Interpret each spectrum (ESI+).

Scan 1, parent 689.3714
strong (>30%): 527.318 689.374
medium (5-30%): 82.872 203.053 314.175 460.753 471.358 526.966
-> Ion formula probably C38H55O11+. The selected precursor is its M+2 isotope peak. Retention time: 5.6 min.

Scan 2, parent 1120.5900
strong (>30%): 85.029 [C4H5O2+] 129.055 [C6H9O3+] 141.018 [C6H5O4+] 147.065 [C6H11O4+] 191.179 [C14H23+] 205.195 [C15H25+] 439.357 [C30H47O2+]
medium (5-30%): 95.086 [C7H11+] 109.102 [C8H13+] 111.045 [C6H7O2+] 145.049 [C6H9O4+] 159.030 [C6H7O5+] 163.060 [C6H11O5+] 189.165 [C14H21+] 201.164 [C15H21+] 203.179 [C15H23+] 235.170 [C15H23O2+] 247.169 [C16H23O2+] 261.186 [C17H25O2+] 305.087 [C12H17O9+] 309.118 [C12H21O9+] 393.350
-> [M+NH4]+ of C54H86O23; a weak lead is CC1OC(OC2C(CO)OC(OC(=O)C34CCC(C)(C)CC3C3=CCC5C6(C)CCC(OC7OC(C(=O)O)C(O)C(O)C7OC7OC(CO)C(O)C(O)C7O)C(C)(C)C6CCC5(C)C3(C)CC4)C(O)C2O)C(O)C(O)C1O or something close to it. Estimated probability 0.53. Retention time: 5.9 min.
Chance of each structure for C54H86O23 [M+NH4]+: Cyaonoside A, CC1OC(OC2C(O)C(C(=O)O)OC(OC3CCC4(C)C(CCC5(C)C4CC=C4C6CC(C)(C)CCC6(C(=O)OC6OC(CO)C(O)C(O)C6O)CCC45C)C3(C)C)C2OC2OC(CO)C(O)C(O)C2O)C(O)C(O)C1O (0.21); CC1OC(OC2C(OC3C(OC4CCC5(C)C(CCC6(C)C5CC=C5C7CC(C)(C)CCC7(C(=O)OC7OC(CO)C(O)C(O)C7O)CCC56C)C4(C)C)OC(C(=O)O)C(O)C3O)OC(CO)C(O)C2O)C(O)C(O)C1O (0.19); CC1OC(OC2C(O)C(CO)OC(OC3C(OC4CCC5(C)C(CCC6(C)C5CC=C5C7CC(C)(C)CCC7(C(=O)OC7OC(CO)C(O)C(O)C7O)CCC56C)C4(C)C)OC(C(=O)O)C(O)C3O)C2O)C(O)C(O)C1O (0.09); CC1OC(OC2C(CO)OC(OC(=O)C34CCC(C)(C)CC3C3=CCC5C6(C)CCC(OC7OC(C(=O)O)C(O)C(O)C7OC7OC(CO)C(O)C(O)C7O)C(C)(C)C6CCC5(C)C3(C)CC4)C(O)C2O)C(O)C(O)C1O (0.06); something else (0.45)

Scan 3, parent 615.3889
strong (>30%): 191.179 [C14H23+] 203.179 [C15H23+]
medium (5-30%): 95.086 [C7H11+] 109.101 [C8H13+] 119.086 [C9H11+] 149.133 [C11H17+] 163.148 [C12H19+] 175.148 [C13H19+] 177.164 [C13H21+] 187.149 [C14H19+] 189.164 [C14H21+] 201.164 [C15H21+] 205.195 [C15H25+] 217.195 [C16H25+] 249.185 [C16H25O2+] 289.053 349.270 367.282 393.350 439.356 [C30H47O2+] 569.389 571.348
-> [M+H-H2O]+ of C36H56O9; a weak lead is Calenduloside E, CC1(C)CCC2(C(=O)O)CCC3(C)C(=CCC4C5(C)CCC(OC6OC(C(=O)O)C(O)C(O)C6O)C(C)(C)C5CCC43C)C2C1 or something close to it. Estimated probability 0.58. Retention time: 6.0 min.
Chance of each structure for C36H56O9 [M+H-H2O]+: Calenduloside E, CC1(C)CCC2(C(=O)O)CCC3(C)C(=CCC4C5(C)CCC(OC6OC(C(=O)O)C(O)C(O)C6O)C(C)(C)C5CCC43C)C2C1 (0.58); CC1CCC2(C(=O)O)CCC3(C)C(=CCC4C5(C)CCC(OC(=O)C(O)C(O)C(O)C(O)C=O)C(C)(C)C5CCC43C)C2C1C (0.06); CC1(C)CCC2(C(=O)OC3OC(C(=O)O)C(O)C(O)C3O)CCC3(C)C(=CCC4C5(C)CCC(O)C(C)(C)C5CCC43C)C2C1 (in silico) (0.04); something else (0.32)

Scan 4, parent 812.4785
strong (>30%): 191.179 [C14H23+] 203.179 [C15H23+] 205.195 [C15H25+] 439.357 [C30H47O2+]
medium (5-30%): 95.086 [C7H11+] 109.101 [C8H13+] 123.117 [C9H15+] 135.117 [C10H15+] 137.133 [C10H17+] 141.018 [C6H5O4+] 145.050 [C6H9O4+] 149.133 [C11H17+] 177.164 [C13H21+] 189.164 [C14H21+] 201.164 [C15H21+] 217.195 [C16H25+] 235.169 [C15H23O2+] 247.169 [C16H23O2+] 249.185 [C16H25O2+] 261.185 [C17H25O2+] 393.351 [C29H45+]
weak (<5%): 81.070 [C6H9+]
-> [M+NH4]+ of C42H66O14; a weak lead is CC1(C)CCC2(C(=O)O)CCC3(C)C(=CCC4C5(C)CCC(OC6OC(CO)C(O)C(O)C6OC6OC(C(=O)O)C(O)C(O)C6O)C(C)(C)C5CCC43C)C2C1 or something close to it. Estimated probability 0.52. Retention time: 6.0 min.
Chance of each structure for C42H66O14 [M+NH4]+: Calendulaglycoside E, CC1(C)CCC2(C(=O)O)CCC3(C)C(=CCC4C5(C)CCC(OC6OC(C(=O)O)C(OC7OC(CO)C(O)C(O)C7O)C(O)C6O)C(C)(C)C5CCC43C)C2C1 (0.07); CC1(C)CCC2(C(=O)O)CCC3(C)C(=CCC4C5(C)CCC(OC6OC(CO)C(O)C(O)C6OC6OC(C(=O)O)C(O)C(O)C6O)C(C)(C)C5CCC43C)C2C1 (0.04); something else (0.89)

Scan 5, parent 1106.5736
strong (>30%): 141.018 [C6H5O4+] 145.050 [C6H9O4+] 191.179 [C14H23+] 203.179 [C15H23+] 205.195 [C15H25+] 439.357 [C30H47O2+]
medium (5-30%): 85.029 [C4H5O2+] 95.086 [C7H11+] 97.029 [C5H5O2+] 115.039 [C5H7O3+] 127.039 [C6H7O3+] 133.049 [C5H9O4+] 149.132 [C11H17+] 159.028 [C6H7O5+] 163.060 [C6H11O5+] 189.163 [C14H21+] 201.164 [C15H21+] 247.169 [C16H23O2+] 249.185 [C16H25O2+] 273.060 [C11H13O8+] 321.081 [C12H17O10+] 393.351 [C29H45+]
-> C53H88NO23+; most likely C53H84O23 as [M+NH4]+. No structure assigned. Estimated probability 0.95. Retention time: 5.9 min.
Chance of each structure for C53H84O23 [M+NH4]+: CC1(C)CCC2(C(=O)OC3OC(CO)C(O)C(O)C3O)CCC3(C)C(=CCC4C5(C)CCC(OC6OC(C(=O)O)C(O)C(OC7OC(CO)C(O)C(O)C7O)C6OC6OC(CO)C(O)C6O)C(C)(C)C5CCC43C)C2C1 (0.07); Kalopanax-Saponin F, CC1(C)CCC2(C(=O)OC3OC(CO)C(O)C(O)C3O)CCC3(C)C(=CCC4C5(C)CCC(OC6OC(C(=O)O)C(O)C(OC7OC(CO)C(O)C(O)C7O)C6OC6OCC(O)C(O)C6O)C(C)(C)C5CCC43C)C2C1 (0.05); Tarasaponin IV, CC1(C)CCC2(C(=O)OC3OC(CO)C(O)C(O)C3O)CCC3(C)C(=CCC4C5(C)CCC(OC6OC(C(=O)O)C(OC7OC(CO)C(O)C7O)C(O)C6OC6OC(CO)C(O)C(O)C6O)C(C)(C)C5CCC43C)C2C1 (0.04); something else (0.84)

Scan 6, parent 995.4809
strong (>30%): 361.074 [C12H18NaO11+] 657.398 [C36H58NaO9+] 995.482 [C48H76NaO20+ (precursor)]
medium (5-30%): 185.041 [C6H10NaO5+] 422.200 745.802 759.769 833.423
-> C48H76NaO20+; most likely C48H76O20 as [M+Na]+. No structure assigned. Estimated probability 0.82. Retention time: 5.6 min.
Chance of each structure for C48H76O20 [M+Na]+: CC1(C)CCC2(C(=O)OC3OC(CO)C(O)C(O)C3O)C(O)CC3(C)C(=CCC4C5(C)CCC(OC6OC(C(=O)O)C(O)C(O)C6OC6OC(CO)C(O)C(O)C6O)C(C)(C)C5CCC43C)C2C1 (0.20); Calendasaponin B, CC1(C)CCC2(C(=O)OC3OC(CO)C(O)C(O)C3O)C(O)CC3(C)C(=CCC4C5(C)CCC(OC6OC(C(=O)O)C(O)C(OC7OC(CO)C(O)C(O)C7O)C6O)C(C)(C)C5CCC43C)C2C1 (0.11); CC1(C)CCC2(C(=O)OC3OC(CO)C(O)C(O)C3O)CCC3(C)C(=CCC4C5(C)CCC(OC6OC(C(=O)O)C(O)C(O)C6OC6OC(CO)C(O)C(O)C6O)C(C)(CO)C5CCC43C)C2C1 (0.10); CC1(C)CCC2(C(=O)OC3OC(CO)C(OC4OC(C(=O)O)C(O)C(O)C4O)C(O)C3O)C(O)CC3(C)C(=CCC4C5(C)CCC(OC6OC(CO)C(O)C(O)C6O)C(C)(C)C5CCC43C)C2C1 (in silico) (0.03); CC1(C)CCC2(C(=O)OC3OC(CO)C(O)C(O)C3O)CCC3(C)C(=CCC4C5(C)CCC(OC6OC(CO)C(O)C(O)C6OC6OC(C(=O)O)C(O)C(O)C6O)C(C)(CO)C5CCC43C)C2C1 (in silico) (0.03); something else (0.53)

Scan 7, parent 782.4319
strong (>30%): 191.179 [C14H23+]
medium (5-30%): 95.086 [C7H11+] 121.101 [C9H13+] 135.117 [C10H15+] 184.073 [C9H12O4+•] 189.163 [C14H21+] 197.133 [C15H17+] 199.149 [C15H19+] 203.180 [C15H23+] 205.195 [C15H25+] 215.143 [C15H19O+] 387.305 [C29H39+] 405.315 [C29H41O+] 423.325 [C29H43O2+] 433.309 [C30H41O2+] 451.319 [C30H43O3+] 465.336 [C31H45O3+] 493.334 553.352 [C34H49O6+] 571.364 [C34H51O7+] 641.366 659.375
-> C40H64NO14+; most likely C40H60O14 as [M+NH4]+. No structure assigned. Estimated probability 0.82. Retention time: 6.1 min.

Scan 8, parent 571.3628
strong (>30%): 191.179 [C14H23+]
medium (5-30%): 95.086 [C7H11+] 107.086 [C8H11+] 109.102 [C8H13+] 121.101 [C9H13+] 135.117 [C10H15+] 149.133 [C11H17+] 159.117 [C12H15+] 163.148 [C12H19+] 185.132 [C14H17+] 187.148 [C14H19+] 189.164 [C14H21+] 197.133 [C15H17+] 199.148 [C15H19+] 201.127 [C14H17O+] 203.179 [C15H23+] 205.195 [C15H25+] 215.143 [C15H19O+] 275.164 [C17H23O3+] 405.315 [C29H41O+] 451.320 [C30H43O3+] 571.371
-> C34H51O7+; most likely C34H50O7 as [M+H]+. No structure assigned. Likely class: Prenol lipids. Estimated probability 0.85. Retention time: 6.1 min.

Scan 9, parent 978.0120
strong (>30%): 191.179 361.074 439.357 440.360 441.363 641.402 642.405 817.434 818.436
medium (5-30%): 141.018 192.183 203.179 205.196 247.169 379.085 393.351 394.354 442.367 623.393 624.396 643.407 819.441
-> Low-mass fragments fit 141.018 C6H5O4+. No confident formula. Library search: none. Retention time: 6.0 min.

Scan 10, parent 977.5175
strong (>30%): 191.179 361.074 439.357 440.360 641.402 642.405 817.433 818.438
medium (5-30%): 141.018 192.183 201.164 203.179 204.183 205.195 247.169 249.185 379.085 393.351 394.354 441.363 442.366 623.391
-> Ion formula probably C47H78NO20+. The selected precursor is its M+1 isotope peak. Estimated probability 0.58. Retention time: 6.0 min.

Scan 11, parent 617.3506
strong (>30%): 289.053 [C9H14NaO9+] 617.351 [C29H54NaO12+ (precursor)]
medium (5-30%): 245.064 [C8H14NaO7+] 351.286 [C20H40NaO3+] 369.297 [C20H42NaO4+] 573.361 [C28H54NaO10+ (CO2 lost)] 599.341 [C29H52NaO11+ (H2O lost)]
weak (<5%): 82.866 100.941 117.967 183.906 229.163 336.384 411.310 531.349 [C26H52NaO9+ (C3H2O3 lost)] 555.350 573.449
-> C29H54NaO12+; most likely C29H54O12 as [M+Na]+. No structure assigned. Estimated probability 0.88. Retention time: 5.7 min.

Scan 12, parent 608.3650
strong (>30%): 93.071 [C7H9+] 289.253 [C20H33O+] 307.263 [C20H35O2+] 325.273 [C20H37O3+]
medium (5-30%): 81.071 [C6H9+] 95.050 [C6H7O+] 95.086 [C7H11+] 109.102 [C8H13+] 121.101 [C9H13+] 123.117 [C9H15+] 135.116 [C10H15+] 137.132 [C10H17+] 149.133 [C11H17+] 163.112 [C11H15O+] 173.133 [C13H17+] 175.148 [C13H19+] 230.978 271.242 [C20H31+] 295.263 [C19H35O2+] 336.415 390.390 403.255
-> Ion formula probably C29H54NO12+. Estimated probability 0.56. Retention time: 5.9 min.

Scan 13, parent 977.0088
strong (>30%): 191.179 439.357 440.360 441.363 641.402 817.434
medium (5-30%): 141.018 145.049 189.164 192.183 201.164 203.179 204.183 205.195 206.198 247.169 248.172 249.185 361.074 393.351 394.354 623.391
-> Low-mass fragments fit 145.049 C6H9O4+, 141.018 C6H5O4+. No confident formula. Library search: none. Retention time: 6.0 min.

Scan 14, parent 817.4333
strong (>30%): 361.074 [C12H18NaO11+] 817.434 [C42H66NaO14+ (precursor)]
medium (5-30%): 119.011 [C5H4NaO2+] 379.085 [C12H20NaO12+]
weak (<5%): 185.042 199.021 203.053 217.032 319.065 [C10H16NaO10+] 623.393 641.403 [C36H58NaO8+] 655.383
-> Likely CC1(C)CCC2(C(=O)O)CCC3(C)C(=CCC4C5(C)CCC(OC6OC(C(=O)O)C(O)C(OC7OC(CO)C(O)C(O)C7O)C6O)C(C)(C)C5CCC43C)C2C1 or a close isomer (C42H66O14, [M+Na]+). Estimated probability 0.84. Retention time: 6.0 min.
Chance of each structure for C42H66O14 [M+Na]+: Zingibroside R1, CC1(C)CCC2(C(=O)O)CCC3(C)C(=CCC4C5(C)CCC(OC6OC(C(=O)O)C(O)C(O)C6OC6OC(CO)C(O)C(O)C6O)C(C)(C)C5CCC43C)C2C1 (0.14); Calendulaglycoside E, CC1(C)CCC2(C(=O)O)CCC3(C)C(=CCC4C5(C)CCC(OC6OC(C(=O)O)C(OC7OC(CO)C(O)C(O)C7O)C(O)C6O)C(C)(C)C5CCC43C)C2C1 (0.09); CC1(C)CCC2(C(=O)O)CCC3(C)C(=CCC4C5(C)CCC(OC6OC(C(=O)O)C(O)C(OC7OC(CO)C(O)C(O)C7O)C6O)C(C)(C)C5CCC43C)C2C1 (0.08); something else (0.69)

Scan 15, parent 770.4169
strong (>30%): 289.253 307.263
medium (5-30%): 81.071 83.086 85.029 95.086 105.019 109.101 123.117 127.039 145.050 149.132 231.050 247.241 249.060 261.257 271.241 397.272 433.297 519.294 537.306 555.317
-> Low-mass fragments fit 149.132 C11H17+, 145.050 C6H9O4+, 127.039 C6H7O3+, 123.117 C9H15+, 109.101 C8H13+, 105.019 C3H5O4+, 95.086 C7H11+. No confident formula. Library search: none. Retention time: 5.7 min.

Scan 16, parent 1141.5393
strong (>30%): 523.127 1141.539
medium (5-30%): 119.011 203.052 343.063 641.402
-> Composition C54H86NaO24+; not identified further. Retention time: 5.8 min.

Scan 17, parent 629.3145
strong (>30%): 629.314 [C29H50NaO13+ (precursor)]
medium (5-30%): 245.063 [C8H14NaO7+] 289.053 [C9H14NaO9+] 307.187 [C16H28NaO4+] 363.250 [C20H36NaO4+] 381.260 [C20H38NaO5+] 585.324 [C28H50NaO11+ (CO2 lost)]
weak (<5%): 80.978 83.885 131.028 133.986 408.088 543.308
-> C29H50NaO13+; most likely C29H50O13 as [M+Na]+. No structure assigned. Estimated probability 0.72. Retention time: 5.9 min.

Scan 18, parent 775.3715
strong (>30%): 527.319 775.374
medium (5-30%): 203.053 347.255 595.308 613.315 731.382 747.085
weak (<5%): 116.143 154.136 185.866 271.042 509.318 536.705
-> Mass differences fit CO2 to 731.382, C6H12O6 to 595.308. No confident formula. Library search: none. Retention time: 5.8 min.

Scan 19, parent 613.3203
strong (>30%): 569.330 [C28H50NaO10+ (CO2 lost)] 613.318 [C29H50NaO12+ (precursor)]
medium (5-30%): 289.052 [C9H14NaO9+] 347.255 [C20H36NaO3+] 355.820 365.267 [C20H38NaO4+] 527.318 [C26H48NaO9+ (C3H2O3 lost)]
weak (<5%): 51.921 57.925 122.016 158.992 [C5H3O6+] 166.074 170.122 191.179 [C14H23+] 202.940 245.063 [C8H14NaO7+]
-> C29H50NaO12+; most likely C29H50O12 as [M+Na]+. No structure assigned. Estimated probability 0.78. Retention time: 5.9 min.

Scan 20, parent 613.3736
strong (>30%): 109.101 [C8H13+] 177.164 [C13H21+] 187.149 [C14H19+] 189.164 [C14H21+] 201.163 [C15H21+] 203.180 [C15H23+] 391.337 [C29H43+] 437.340 [C30H45O2+] 567.367 [C35H51O6+ (CH2O2 lost)]
medium (5-30%): 95.086 [C7H11+] 119.086 [C9H11+] 123.117 [C9H15+] 133.102 [C10H13+] 147.117 [C11H15+] 149.133 [C11H17+] 159.117 [C12H15+] 161.133 [C12H17+] 163.149 [C12H19+] 175.149 [C13H19+] 191.180 [C14H23+] 215.180 [C16H23+] 595.360
-> [M+H-2H2O]+ of C36H56O10; a weak lead is CC1(C)CCC2(C(=O)O)CCC3(C)C(=CCC4C5(C)CCC(OC6OC(C(=O)O)C(O)C(O)C6O)C(C)(CO)C5CCC43C)C2C1 or something close to it. Estimated probability 0.50. Retention time: 5.5 min.

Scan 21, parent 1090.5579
strong (>30%): 296.113 [C14H18NO6+] 472.145 [C20H26NO12+] 1090.557 [C56H84NO20+ (precursor)]
medium (5-30%): 164.070 [C9H10NO2+] 178.086 [C10H12NO2+] 278.102 [C14H16NO5+] 490.155 [C20H28NO13+]
weak (<5%): 162.055 205.195 439.357
-> Ion formula probably C56H84NO20+. A better scan would help confirm this. Estimated probability 0.77. Retention time: 5.5 min.

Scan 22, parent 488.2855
strong (>30%): 86.097 [C5H12N+] 132.102 [C6H14NO2+] 308.221 [C18H30NO3+]
medium (5-30%): 85.029 [C4H5O2+] 135.117 [C10H15+] 145.050 [C6H9O4+] 149.133 [C11H17+] 177.127 [C12H17O+] 254.174 262.216 [C17H28NO+] 326.233 [C18H32NO4+] 336.376
weak (<5%): 75.876 81.070 82.866 133.102 201.127 238.144 [C13H20NO3+] 243.139 280.227 320.220
-> C24H42NO9+; most likely C24H41NO9 as [M+H]+. No structure assigned. Estimated probability 0.81. Retention time: 5.6 min.

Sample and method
Sample origin: Pereskia grandifolia
MS platform: Orbitrap Fusion
Setting: botanical garden, adult live plants
Material: leaf
Study: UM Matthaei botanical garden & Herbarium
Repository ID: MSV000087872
